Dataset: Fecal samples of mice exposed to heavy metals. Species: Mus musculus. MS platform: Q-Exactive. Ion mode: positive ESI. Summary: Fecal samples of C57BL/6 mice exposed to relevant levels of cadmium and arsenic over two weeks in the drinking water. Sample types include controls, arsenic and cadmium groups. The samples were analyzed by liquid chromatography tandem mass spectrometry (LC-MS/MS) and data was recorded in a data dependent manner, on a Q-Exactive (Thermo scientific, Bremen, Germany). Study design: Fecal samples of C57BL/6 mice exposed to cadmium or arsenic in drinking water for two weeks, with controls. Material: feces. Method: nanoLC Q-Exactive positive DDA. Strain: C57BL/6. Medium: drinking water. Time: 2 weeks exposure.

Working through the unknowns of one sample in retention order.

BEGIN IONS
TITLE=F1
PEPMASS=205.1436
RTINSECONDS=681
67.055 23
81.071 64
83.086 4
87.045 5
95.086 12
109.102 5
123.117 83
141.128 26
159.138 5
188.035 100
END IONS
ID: Likely formula C10H20O4 ([M+H]+, ion C10H21O4+).
Fragment ions: 159.138 = C9H19O2+ (loss of CH2O2); 141.128 = C9H17O+ (loss of CH2O2 + H2O); 123.117 = C9H15+ (loss of CH6O4); 109.102 = C8H13+ (loss of C2H8O4); 95.086 = C7H11+; 87.045 = C4H7O2+; 83.086 = C6H11+; 81.071 = C6H9+; 67.055 = C5H7+
Candidates for C10H20O4 [M+H]+, with the chance of each: 2,10-dihydroxydecanoic acid, O=C(O)C(O)CCCCCCCCO: 16%; not listed: 84%

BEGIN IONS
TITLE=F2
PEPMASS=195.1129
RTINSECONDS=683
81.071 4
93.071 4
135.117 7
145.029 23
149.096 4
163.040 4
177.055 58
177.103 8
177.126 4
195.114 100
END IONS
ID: Ion formula probably C10H15N2O2+.

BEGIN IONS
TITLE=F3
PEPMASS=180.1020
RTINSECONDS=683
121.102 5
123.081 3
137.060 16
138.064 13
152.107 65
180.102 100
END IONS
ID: Likely formula C10H13NO2 ([M+H]+, ion C10H14NO2+).
Fragment ions: 180.102 = C10H14NO2+ (precursor); 152.107 = C9H14NO+ (loss of CO); 137.060 = C8H9O2+ (loss of C2H5N); 123.081 = C8H11O+ (loss of C2H3NO); 121.102 = C9H13+ (loss of CHNO2)
Candidates for C10H13NO2 [M+H]+, with the chance of each: fusaric acid, CCCCc1ccc(C(=O)O)nc1: 30%; not listed: 70%

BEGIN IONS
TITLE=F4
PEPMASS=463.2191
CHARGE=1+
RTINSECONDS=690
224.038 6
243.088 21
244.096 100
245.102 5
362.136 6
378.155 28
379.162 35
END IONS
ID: Candidate ion formulas, none certain: C22H31N4O7+, score 0.10. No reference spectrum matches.

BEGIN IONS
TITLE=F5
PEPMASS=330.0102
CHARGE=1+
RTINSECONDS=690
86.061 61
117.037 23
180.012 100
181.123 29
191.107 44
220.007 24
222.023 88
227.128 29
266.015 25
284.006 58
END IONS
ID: Precursor loses CH2O2 to 284.006. By mass alone: 86.061 C4H8NO+. No confident formula. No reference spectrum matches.

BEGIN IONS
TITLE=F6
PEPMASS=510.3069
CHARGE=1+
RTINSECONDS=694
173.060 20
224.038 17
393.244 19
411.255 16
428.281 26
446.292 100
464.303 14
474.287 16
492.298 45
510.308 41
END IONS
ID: Precursor loses H2O to 492.298, 2 H2O to 474.287, CH2O2 to 464.303, CH2O2 + H2O to 446.292. Candidate ion formulas, none certain: C27H44NO8+, score 0.87. Assuming C27H44NO8+: fragments: 492.298 C27H42NO7+, 474.287 C27H40NO6+, 464.303 C26H42NO6+, 446.292 C26H40NO5+, 428.281 C26H38NO4+, 411.255 C26H35O4+, 393.244 C26H33O3+, 173.060 C11H9O2+. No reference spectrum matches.

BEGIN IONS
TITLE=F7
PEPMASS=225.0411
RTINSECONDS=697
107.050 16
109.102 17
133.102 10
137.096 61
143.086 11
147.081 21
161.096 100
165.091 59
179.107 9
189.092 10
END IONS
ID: By mass alone: 107.050 C7H7O+. No confident formula. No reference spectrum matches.

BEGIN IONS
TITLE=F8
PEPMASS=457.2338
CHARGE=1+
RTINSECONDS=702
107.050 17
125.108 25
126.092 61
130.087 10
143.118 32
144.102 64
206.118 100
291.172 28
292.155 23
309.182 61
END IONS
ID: Ion formula probably C25H33N2O6+.
Fragment ions: 309.182 = C16H25N2O4+; 292.155 = C16H22NO4+; 291.172 = C16H23N2O3+; 206.118 = C12H16NO2+; 144.102 = C7H14NO2+; 143.118 = C7H15N2O+; 130.087 = C6H12NO2+; 126.092 = C7H12NO+; 125.108 = C7H13N2+; 107.050 = C7H7O+
Candidates for C25H32N2O6 [M+H]+, with the chance of each: O=C(O)CCCN(CCCNC(=O)CCc1ccc(O)cc1)C(=O)CCc1ccc(O)cc1 (in silico): 12%; not listed: 88%

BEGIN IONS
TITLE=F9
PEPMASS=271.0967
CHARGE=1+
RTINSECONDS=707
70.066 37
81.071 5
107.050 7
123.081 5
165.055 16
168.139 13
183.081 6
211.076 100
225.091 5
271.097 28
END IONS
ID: Precursor loses C2H4O2 to 211.076. By mass alone: 107.050 C7H7O+, 70.066 C4H8N+. Commonly read as 70.066 (proline immonium), though other structures fit. No confident formula. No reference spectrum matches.

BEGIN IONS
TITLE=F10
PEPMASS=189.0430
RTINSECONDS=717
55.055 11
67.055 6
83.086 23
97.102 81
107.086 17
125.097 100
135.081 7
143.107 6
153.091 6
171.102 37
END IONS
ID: By mass alone: 67.055 C5H7+, 55.055 C4H7+. No confident formula. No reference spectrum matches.

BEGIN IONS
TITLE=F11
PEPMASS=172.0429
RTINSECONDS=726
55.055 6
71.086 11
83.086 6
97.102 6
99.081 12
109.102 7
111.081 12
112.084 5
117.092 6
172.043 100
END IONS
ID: By mass alone: 55.055 C4H7+. No confident formula. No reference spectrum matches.

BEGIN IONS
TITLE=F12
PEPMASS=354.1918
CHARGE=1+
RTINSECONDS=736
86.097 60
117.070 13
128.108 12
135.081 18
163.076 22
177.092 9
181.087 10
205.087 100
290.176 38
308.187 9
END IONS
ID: Tentatively CCC(C)C(NC(=O)CC1CCC(=O)C1CC=CCC(=O)O)C(=O)O or a related isomer (C18H27NO6, [M+H]+). Class: Carboxylic acids and derivatives.
Fragment ions: 308.187 = C17H26NO4+ (loss of CH2O2); 290.176 = C17H24NO3+ (loss of CH2O2 + H2O); 205.087 = C12H13O3+; 181.087 = C10H13O3+; 177.092 = C11H13O2+; 163.076 = C10H11O2+; 135.081 = C9H11O+; 128.108 = C7H14NO+; 117.070 = C9H9+; 86.097 = C5H12N+
Candidates for C18H27NO6 [M+H]+, with the chance of each: CCC(C)C(NC(=O)CC1CCC(=O)C1CC=CCC(=O)O)C(=O)O: 21%; not listed: 79%

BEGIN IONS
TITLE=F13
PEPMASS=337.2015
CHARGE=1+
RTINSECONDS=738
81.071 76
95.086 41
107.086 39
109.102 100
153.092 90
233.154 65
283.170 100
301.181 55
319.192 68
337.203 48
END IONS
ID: Precursor loses H2O to 319.192, 2 H2O to 301.181, 3 H2O to 283.170. By mass alone: 109.102 C8H13+, 107.086 C8H11+, 95.086 C7H11+, 81.071 C6H9+. No confident formula. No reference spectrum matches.

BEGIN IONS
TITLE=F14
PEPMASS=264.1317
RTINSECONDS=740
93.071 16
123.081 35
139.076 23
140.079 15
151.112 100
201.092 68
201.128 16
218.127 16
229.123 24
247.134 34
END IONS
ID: Precursor loses CH2O2 to 218.127. By mass alone: 93.071 C7H9+. No confident formula. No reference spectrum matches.

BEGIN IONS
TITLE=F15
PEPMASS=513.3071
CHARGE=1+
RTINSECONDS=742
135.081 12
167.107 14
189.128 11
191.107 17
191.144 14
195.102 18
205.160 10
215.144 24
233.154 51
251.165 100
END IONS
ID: Ion formula probably C27H45O9+.
Fragment ions: 251.165 = C15H23O3+; 233.154 = C15H21O2+; 215.144 = C15H19O+; 205.160 = C14H21O+; 195.102 = C11H15O3+; 191.144 = C13H19O+; 191.107 = C12H15O2+; 189.128 = C13H17O+; 167.107 = C10H15O2+; 135.081 = C9H11O+

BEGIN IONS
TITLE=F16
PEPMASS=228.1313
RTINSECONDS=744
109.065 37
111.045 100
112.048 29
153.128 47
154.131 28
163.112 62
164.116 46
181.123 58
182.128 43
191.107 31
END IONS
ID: Likely formula C12H18O4 ([M+H]+, ion C12H19O4+). What was isolated is the M+1 isotope of that ion.

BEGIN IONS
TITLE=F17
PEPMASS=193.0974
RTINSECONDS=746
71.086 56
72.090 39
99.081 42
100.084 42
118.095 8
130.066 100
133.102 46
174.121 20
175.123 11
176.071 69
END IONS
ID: Ion formula C10H13N2O2+; adduct and structure open.

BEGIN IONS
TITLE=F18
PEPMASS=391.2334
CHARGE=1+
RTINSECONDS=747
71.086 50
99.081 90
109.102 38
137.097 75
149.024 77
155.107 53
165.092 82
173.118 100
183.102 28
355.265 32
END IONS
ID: Candidate ion formulas, none certain: C19H35O8+, score 0.79. The first would be C19H34O8 as [M+H]+. Assuming C19H35O8+: fragment formulas: 183.102 C10H15O3+, 173.118 C9H17O3+, 165.092 C10H13O2+, 155.107 C9H15O2+, 149.024 C8H5O3+, 137.097 C9H13O+, 109.102 C8H13+, 99.081 C6H11O+, 71.086 C5H11+. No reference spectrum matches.

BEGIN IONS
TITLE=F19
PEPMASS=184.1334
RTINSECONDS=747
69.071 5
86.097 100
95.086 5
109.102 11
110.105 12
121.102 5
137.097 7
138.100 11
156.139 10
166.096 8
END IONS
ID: Likely formula C10H17NO2 ([M+H]+, ion C10H18NO2+).
Fragment ions: 156.139 = C9H18NO+ (loss of CO); 137.097 = C9H13O+ (loss of CH5NO); 121.102 = C9H13+ (loss of CH5NO2); 109.102 = C8H13+ (loss of C2H5NO2); 95.086 = C7H11+ (loss of C3H7NO2); 86.097 = C5H12N+ (loss of C5H6O2); 69.071 = C5H9+

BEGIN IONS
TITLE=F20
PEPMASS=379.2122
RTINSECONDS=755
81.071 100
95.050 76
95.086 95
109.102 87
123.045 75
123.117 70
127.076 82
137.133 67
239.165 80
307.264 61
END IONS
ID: Likely formula C21H30O6 ([M+H]+, ion C21H31O6+).
Fragment ions: 239.165 = C14H23O3+; 137.133 = C10H17+; 127.076 = C7H11O2+; 123.117 = C9H15+; 123.045 = C7H7O2+; 109.102 = C8H13+; 95.086 = C7H11+; 95.050 = C6H7O+; 81.071 = C6H9+

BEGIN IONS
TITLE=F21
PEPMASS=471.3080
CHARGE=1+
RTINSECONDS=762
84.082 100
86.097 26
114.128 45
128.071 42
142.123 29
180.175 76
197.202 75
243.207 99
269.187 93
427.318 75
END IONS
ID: Precursor loses CO2 to 427.318. By mass alone: 114.128 C7H16N+, 86.097 C5H12N+, 84.082 C5H10N+. Commonly read as 86.097 (leucine or isoleucine immonium), 84.082 (lysine or pipecolate immonium), though other structures fit. Candidate ion formulas, none certain: C24H43N2O7+, score 0.39. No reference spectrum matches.

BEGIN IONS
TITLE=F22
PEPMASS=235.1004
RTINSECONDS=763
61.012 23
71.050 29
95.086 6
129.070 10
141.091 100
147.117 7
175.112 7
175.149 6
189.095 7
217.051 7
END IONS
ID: Ion formula probably C10H19O4S+.
Fragment ions: 189.095 = C9H17O2S+ (loss of CH2O2); 141.091 = C8H13O2+ (loss of C2H6O2S); 129.070 = C10H9+; 95.086 = C7H11+; 71.050 = C4H7O+; 61.012 = C2H5S+

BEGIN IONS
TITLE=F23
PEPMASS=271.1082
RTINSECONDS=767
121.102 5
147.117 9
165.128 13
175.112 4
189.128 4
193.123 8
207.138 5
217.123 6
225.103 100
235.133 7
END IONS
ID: Likely formula C15H14N2O3 ([M+H]+, ion C15H15N2O3+).
Fragment ions: 225.103 = C14H13N2O+ (loss of CH2O2); 175.112 = C12H15O+ (loss of C3N2O2)

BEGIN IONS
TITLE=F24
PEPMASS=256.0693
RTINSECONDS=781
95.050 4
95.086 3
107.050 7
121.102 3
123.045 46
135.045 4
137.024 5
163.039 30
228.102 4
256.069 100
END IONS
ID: By mass alone: 107.050 C7H7O+, 95.050 C6H7O+. No confident formula. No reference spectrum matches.

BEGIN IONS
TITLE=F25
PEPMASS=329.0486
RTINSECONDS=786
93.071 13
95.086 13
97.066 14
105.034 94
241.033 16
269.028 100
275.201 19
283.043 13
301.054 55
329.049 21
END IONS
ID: Precursor loses CO to 301.054, CH2O2 to 283.043, C2H4O2 to 269.028. By mass alone: 97.066 C6H9O+, 95.086 C7H11+, 93.071 C7H9+. Candidate ion formulas, none certain: C17H13O5S+, score 0.41. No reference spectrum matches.

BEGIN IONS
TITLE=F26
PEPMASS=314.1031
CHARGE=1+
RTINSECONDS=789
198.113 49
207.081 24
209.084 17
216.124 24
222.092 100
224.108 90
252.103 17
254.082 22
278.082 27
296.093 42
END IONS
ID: Tentatively 2-(2,3-dimethyl-N-oxaloanilino)benzoic acid, Cc1cccc(N(C(=O)C(=O)O)c2ccccc2C(=O)O)c1C (C17H15NO5, [M+H]+).
Fragment ions: 296.093 = C17H14NO4+ (loss of H2O); 278.082 = C17H12NO3+ (loss of 2 H2O); 254.082 = C15H12NO3+ (loss of C2H4O2); 252.103 = C16H14NO2+ (loss of CH2O3); 224.108 = C15H14NO+ (loss of C2H2O4); 222.092 = C15H12NO+ (loss of C2H4O4); 209.084 = C14H11NO+•; 207.081 = C15H11O+
Candidates for C17H15NO5 [M+H]+, with the chance of each: 2-(2,3-dimethyl-N-oxaloanilino)benzoic acid, Cc1cccc(N(C(=O)C(=O)O)c2ccccc2C(=O)O)c1C: 60%; 2-(2-ethyl-N-oxaloanilino)benzoic acid, CCc1ccccc1N(C(=O)C(=O)O)c1ccccc1C(=O)O: 8%; not listed: 32%

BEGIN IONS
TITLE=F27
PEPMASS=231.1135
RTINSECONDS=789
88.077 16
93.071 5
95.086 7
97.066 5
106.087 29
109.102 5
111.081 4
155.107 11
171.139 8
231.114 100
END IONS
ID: Ion formula probably C13H15N2O2+.

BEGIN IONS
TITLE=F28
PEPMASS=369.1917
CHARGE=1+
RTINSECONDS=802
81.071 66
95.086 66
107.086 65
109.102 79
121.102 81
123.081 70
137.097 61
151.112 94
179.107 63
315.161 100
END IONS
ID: Likely formula C19H28O7 ([M+H]+, ion C19H29O7+).
Fragment ions: 315.161 = C19H23O4+ (loss of 3 H2O); 179.107 = C11H15O2+; 151.112 = C10H15O+; 137.097 = C9H13O+; 123.081 = C8H11O+; 121.102 = C9H13+; 109.102 = C8H13+; 107.086 = C8H11+; 95.086 = C7H11+; 81.071 = C6H9+

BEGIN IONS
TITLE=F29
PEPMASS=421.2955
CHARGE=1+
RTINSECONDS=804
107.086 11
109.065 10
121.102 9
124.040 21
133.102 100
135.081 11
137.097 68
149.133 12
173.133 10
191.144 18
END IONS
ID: Ion formula probably C25H41O5+.
Fragment ions: 191.144 = C13H19O+; 173.133 = C13H17+; 149.133 = C11H17+; 137.097 = C9H13O+; 135.081 = C9H11O+; 133.102 = C10H13+; 121.102 = C9H13+; 109.065 = C7H9O+; 107.086 = C8H11+

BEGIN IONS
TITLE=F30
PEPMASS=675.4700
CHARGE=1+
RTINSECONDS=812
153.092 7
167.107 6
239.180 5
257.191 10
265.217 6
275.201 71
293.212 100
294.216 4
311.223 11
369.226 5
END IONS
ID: Ion formula probably C36H67O11+. This ion alone may not settle the call.
Fragment ions: 311.223 = C18H31O4+; 293.212 = C18H29O3+; 275.201 = C18H27O2+; 265.217 = C17H29O2+; 257.191 = C18H25O+; 239.180 = C18H23+; 167.107 = C10H15O2+; 153.092 = C9H13O2+

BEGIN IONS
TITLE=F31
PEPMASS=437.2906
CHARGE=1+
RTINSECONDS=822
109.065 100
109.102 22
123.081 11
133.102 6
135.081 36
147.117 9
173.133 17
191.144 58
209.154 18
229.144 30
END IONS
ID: Ion formula probably C25H41O6+.
Fragment ions: 229.144 = C12H21O4+; 209.154 = C13H21O2+; 191.144 = C13H19O+; 173.133 = C13H17+; 147.117 = C11H15+; 135.081 = C9H11O+; 133.102 = C10H13+; 123.081 = C8H11O+; 109.102 = C8H13+; 109.065 = C7H9O+

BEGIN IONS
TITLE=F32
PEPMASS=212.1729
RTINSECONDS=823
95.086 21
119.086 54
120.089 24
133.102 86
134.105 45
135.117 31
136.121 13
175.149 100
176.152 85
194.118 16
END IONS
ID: Likely formula C13H22O2 ([M+H]+, ion C13H23O2+). What was isolated is the M+1 isotope of that ion.

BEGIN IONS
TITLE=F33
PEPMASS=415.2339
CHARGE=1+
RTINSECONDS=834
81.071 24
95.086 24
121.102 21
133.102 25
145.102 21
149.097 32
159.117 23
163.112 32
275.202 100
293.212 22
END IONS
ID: Likely formula C21H34O8 ([M+H]+, ion C21H35O8+).
Fragment ions: 293.212 = C18H29O3+; 275.202 = C18H27O2+; 163.112 = C11H15O+; 159.117 = C12H15+; 149.097 = C10H13O+; 145.102 = C11H13+; 133.102 = C10H13+; 121.102 = C9H13+; 95.086 = C7H11+; 81.071 = C6H9+

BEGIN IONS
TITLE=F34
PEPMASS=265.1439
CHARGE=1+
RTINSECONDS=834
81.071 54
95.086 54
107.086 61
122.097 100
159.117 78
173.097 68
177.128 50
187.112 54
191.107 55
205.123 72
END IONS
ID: Ion formula C15H21O4+; adduct and structure open.
Fragment ions: 205.123 = C13H17O2+ (loss of C2H4O2); 191.107 = C12H15O2+ (loss of C3H6O2); 187.112 = C13H15O+ (loss of C2H6O3); 177.128 = C12H17O+ (loss of C3H4O3); 173.097 = C12H13O+ (loss of C3H8O3); 159.117 = C12H15+; 107.086 = C8H11+; 95.086 = C7H11+; 81.071 = C6H9+
